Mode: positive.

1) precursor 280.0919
• 67.054(65) (C5H7+)
• 81.070(92) (C6H9+)
• 95.086(84) (C7H11+)
• 104.107(68) (C5H14NO+ choline)
• 118.086(79) (C5H12NO2+)
• 119.022(88)
• 201.052(84) (C5H14O6P+ (C3H6NNa lost))
• 202.060(61) (C6H14NNaO3P+ (C2H6O3 lost))
• 221.018(100) (C5H11NaO6P+ from *CCOP(=O)([O-])OCC(O)CO)
• 280.091(97) (C8H20NNaO6P+ (precursor))
Assignment: [M+Na]+ of C8H20NO6P, probably Glycero-3-phosphocholine, C[N+](C)(C)CCOP(=O)([O-])OCC(O)CO. A better scan would help confirm this. It comes off at 18 s.
Ranked candidates for C8H20NO6P [M+Na]+: Glycero-3-phosphocholine, C[N+](C)(C)CCOP(=O)([O-])OCC(O)CO (0.85); none of these (0.15)

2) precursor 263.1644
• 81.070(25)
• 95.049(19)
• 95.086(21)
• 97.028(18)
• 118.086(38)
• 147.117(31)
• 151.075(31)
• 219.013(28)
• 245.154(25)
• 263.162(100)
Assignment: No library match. No formula scored well. Precursor loses H2O to 245.154. Fragments with one fitting formula: 147.117 C11H15+, 97.028 C5H5O2+, 95.086 C7H11+, 95.049 C6H7O+, 81.070 C6H9+. It comes off at 22 s.

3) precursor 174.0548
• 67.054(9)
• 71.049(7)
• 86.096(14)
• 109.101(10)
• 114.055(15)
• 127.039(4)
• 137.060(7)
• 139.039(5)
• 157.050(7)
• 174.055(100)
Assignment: Best ion formula, uncertain: C10H8NO2+. It comes off at 23 s.

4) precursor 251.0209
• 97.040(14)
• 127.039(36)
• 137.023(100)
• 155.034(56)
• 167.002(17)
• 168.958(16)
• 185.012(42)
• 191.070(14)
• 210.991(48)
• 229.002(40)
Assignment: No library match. No formula scored well. Fragments with one fitting formula: 155.034 C7H7O4+, 127.039 C6H7O3+, 97.040 C4H5N2O+. It comes off at 28 s.

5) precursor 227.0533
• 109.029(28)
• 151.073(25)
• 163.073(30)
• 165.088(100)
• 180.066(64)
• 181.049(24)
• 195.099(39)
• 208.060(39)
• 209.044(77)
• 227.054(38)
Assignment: Best ion formula, uncertain: C8H12NaO6+. This ion alone may not settle the call. It comes off at 42 s.

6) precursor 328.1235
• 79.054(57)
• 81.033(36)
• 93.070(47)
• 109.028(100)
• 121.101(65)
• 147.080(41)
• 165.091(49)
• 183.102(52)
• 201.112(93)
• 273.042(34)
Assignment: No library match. Ranked ion formulas (unconfirmed): C11H22NO10+ 0.72. If right, neutral C11H18O10, [M+NH4]+. Under C11H22NO10+: fragment formulas: 201.112 C10H17O4+, 183.102 C10H15O3+, 165.091 C10H13O2+, 147.080 C10H11O+, 109.028 C6H5O2+, 93.070 C7H9+, 81.033 C5H5O+, 79.054 C6H7+. It comes off at 42 s.

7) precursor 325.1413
• 62.060(10)
• 95.086(4) (C7H11+)
• 121.101(5)
• 139.073(4) (C6H12NaO2+)
• 147.081(7) (C10H11O+)
• 255.053(4)
• 276.995(6)
• 285.020(6)
• 303.072(6)
• 325.141(100) (C18H22NaO4+ (precursor))
Assignment: Ion C18H22NaO4+, likely [M+Na]+ of C18H22O4; structure open. This ion alone may not settle the call. It comes off at 52 s.

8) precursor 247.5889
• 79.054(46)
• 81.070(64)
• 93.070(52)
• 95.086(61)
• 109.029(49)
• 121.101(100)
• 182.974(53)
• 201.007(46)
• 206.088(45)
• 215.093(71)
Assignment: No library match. No formula scored well. It comes off at 52 s.

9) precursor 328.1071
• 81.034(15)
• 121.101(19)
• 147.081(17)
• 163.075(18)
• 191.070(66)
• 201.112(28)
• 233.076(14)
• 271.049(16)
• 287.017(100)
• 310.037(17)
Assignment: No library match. No formula scored well. Fragments with one fitting formula: 81.034 C5H5O+. It comes off at 62 s.

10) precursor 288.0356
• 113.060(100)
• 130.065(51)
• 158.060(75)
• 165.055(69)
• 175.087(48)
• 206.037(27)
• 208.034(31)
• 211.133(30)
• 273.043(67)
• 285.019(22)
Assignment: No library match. Ranked ion formulas (unconfirmed): C10H10NO9+ 0.18. It comes off at 68 s.

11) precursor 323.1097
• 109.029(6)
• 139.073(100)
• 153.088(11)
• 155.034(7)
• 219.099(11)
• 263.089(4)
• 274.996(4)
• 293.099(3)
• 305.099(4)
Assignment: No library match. Ranked ion formulas (unconfirmed): C14H20NaO7+ 0.13. Fragments with one fitting formula: 155.034 C7H7O4+, 109.029 C6H5O2+. It comes off at 75 s.

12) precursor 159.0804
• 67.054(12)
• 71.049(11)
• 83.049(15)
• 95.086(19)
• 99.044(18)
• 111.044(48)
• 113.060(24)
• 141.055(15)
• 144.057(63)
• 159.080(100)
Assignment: Ion C11H11O+, likely [M+H]+ of C11H10O; structure open. It comes off at 84 s.

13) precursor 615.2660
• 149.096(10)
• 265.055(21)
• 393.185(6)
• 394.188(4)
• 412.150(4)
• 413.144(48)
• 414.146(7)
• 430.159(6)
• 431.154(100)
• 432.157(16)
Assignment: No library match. Ranked ion formulas (unconfirmed): C30H39N4O10+ 0.27. Fragments with one fitting formula: 149.096 C10H13O+. It comes off at 104 s.

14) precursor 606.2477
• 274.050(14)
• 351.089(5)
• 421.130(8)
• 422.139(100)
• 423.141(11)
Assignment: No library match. Ranked ion formulas (unconfirmed): C29H40N3O9S+ 0.08. It comes off at 105 s.

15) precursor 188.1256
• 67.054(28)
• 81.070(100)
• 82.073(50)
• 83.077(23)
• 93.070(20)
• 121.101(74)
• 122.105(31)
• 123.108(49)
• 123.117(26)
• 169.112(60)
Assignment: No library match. No formula scored well. It comes off at 107 s.

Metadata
Source: Alternaria
Acquired on: Q Exactive
Sample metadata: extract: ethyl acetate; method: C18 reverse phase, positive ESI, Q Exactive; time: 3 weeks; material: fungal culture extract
Title: Chemical and Genetic Fungal Diversity
Repository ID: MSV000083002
